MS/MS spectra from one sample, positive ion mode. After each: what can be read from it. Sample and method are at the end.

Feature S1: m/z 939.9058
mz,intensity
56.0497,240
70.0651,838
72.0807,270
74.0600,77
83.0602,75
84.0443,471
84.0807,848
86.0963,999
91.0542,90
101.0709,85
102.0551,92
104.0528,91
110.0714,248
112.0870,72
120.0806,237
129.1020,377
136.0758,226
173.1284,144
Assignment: Low-mass fragments fit 86.0963 C5H12N+, 84.0807 C5H10N+, 70.0651 C4H8N+. It comes off at 5.3 min.

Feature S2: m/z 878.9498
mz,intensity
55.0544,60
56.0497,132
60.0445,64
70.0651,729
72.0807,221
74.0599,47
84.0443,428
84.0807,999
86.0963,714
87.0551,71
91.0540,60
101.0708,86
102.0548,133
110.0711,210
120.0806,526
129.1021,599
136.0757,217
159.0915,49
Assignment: Low-mass fragments fit 86.0963 C5H12N+, 84.0807 C5H10N+, 70.0651 C4H8N+. It comes off at 5.3 min.

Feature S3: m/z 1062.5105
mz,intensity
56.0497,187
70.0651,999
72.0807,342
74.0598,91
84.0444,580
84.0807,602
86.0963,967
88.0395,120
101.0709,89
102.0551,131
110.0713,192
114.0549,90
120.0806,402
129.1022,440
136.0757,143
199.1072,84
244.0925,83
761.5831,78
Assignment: Low-mass fragments fit 86.0963 C5H12N+, 84.0807 C5H10N+, 70.0651 C4H8N+. It comes off at 5.4 min.

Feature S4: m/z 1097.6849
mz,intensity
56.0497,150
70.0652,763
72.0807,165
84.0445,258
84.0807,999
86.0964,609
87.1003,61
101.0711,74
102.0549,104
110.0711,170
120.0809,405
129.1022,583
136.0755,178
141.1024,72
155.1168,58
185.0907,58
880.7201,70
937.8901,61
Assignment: Low-mass fragments fit 86.0964 C5H12N+, 84.0807 C5H10N+, 70.0652 C4H8N+. It comes off at 5.4 min.

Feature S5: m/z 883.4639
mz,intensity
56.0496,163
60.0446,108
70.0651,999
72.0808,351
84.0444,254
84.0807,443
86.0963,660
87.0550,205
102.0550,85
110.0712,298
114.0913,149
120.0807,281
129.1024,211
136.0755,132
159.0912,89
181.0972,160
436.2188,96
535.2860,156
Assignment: Low-mass fragments fit 86.0963 C5H12N+, 84.0807 C5H10N+, 70.0651 C4H8N+. It comes off at 5.4 min.

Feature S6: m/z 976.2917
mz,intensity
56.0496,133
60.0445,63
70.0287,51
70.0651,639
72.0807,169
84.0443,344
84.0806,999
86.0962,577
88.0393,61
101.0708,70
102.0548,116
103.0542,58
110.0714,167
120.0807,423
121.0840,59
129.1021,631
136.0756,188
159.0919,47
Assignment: Low-mass fragments fit 129.1021 C6H13N2O+, 84.0806 C5H10N+, 70.0651 C4H8N+. It comes off at 5.4 min.

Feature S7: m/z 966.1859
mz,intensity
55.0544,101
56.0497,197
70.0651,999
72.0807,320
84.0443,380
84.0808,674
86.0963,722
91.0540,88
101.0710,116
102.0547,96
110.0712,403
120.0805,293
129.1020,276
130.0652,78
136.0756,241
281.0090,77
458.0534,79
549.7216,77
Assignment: Low-mass fragments fit 86.0963 C5H12N+, 84.0808 C5H10N+, 70.0651 C4H8N+. It comes off at 5.5 min.

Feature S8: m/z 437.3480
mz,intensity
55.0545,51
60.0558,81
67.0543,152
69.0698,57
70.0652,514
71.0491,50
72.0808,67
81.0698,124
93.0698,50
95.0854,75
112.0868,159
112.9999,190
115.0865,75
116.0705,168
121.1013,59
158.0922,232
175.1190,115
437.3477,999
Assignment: Fragments: 158.0922 C6H12N3O2+, 70.0652 C4H8N+. A weak lead: FA 18:2 amide of arginine, C24H44N4O3, [M+H]+. (p = 0.50). It comes off at 6.7 min.

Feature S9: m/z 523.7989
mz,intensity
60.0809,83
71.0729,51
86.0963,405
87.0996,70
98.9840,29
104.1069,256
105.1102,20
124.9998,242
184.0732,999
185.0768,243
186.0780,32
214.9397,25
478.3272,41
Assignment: Low-mass fragments fit 104.1069 C5H14NO+, 86.0963 C5H12N+, 60.0809 C3H10N+. It comes off at 7.7 min.

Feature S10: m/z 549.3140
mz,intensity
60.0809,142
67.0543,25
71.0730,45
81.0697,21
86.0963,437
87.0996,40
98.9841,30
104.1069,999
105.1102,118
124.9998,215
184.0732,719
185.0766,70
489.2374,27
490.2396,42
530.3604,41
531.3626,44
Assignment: Low-mass fragments fit 104.1069 C5H14NO+, 86.0963 C5H12N+, 60.0809 C3H10N+. It comes off at 8.0 min.

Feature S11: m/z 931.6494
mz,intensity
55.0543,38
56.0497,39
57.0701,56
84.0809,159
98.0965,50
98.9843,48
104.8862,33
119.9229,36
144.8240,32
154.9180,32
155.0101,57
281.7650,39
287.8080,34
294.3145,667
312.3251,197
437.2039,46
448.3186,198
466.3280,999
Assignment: Best ion formula, uncertain: C46H97N2O12P2+. (p = 0.55). It comes off at 8.5 min.

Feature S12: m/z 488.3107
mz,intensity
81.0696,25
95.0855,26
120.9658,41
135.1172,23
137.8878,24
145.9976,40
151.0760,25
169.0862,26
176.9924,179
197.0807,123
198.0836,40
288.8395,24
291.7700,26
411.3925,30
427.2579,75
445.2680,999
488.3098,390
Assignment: C23H48NNaO6P+; most likely C23H48NO6P as [M+Na]+. No structure assigned. Class: Glycerophospholipids. (p = 0.95). It comes off at 8.5 min.

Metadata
Source: Mus musculus
Instrument: Q Exactive
Project: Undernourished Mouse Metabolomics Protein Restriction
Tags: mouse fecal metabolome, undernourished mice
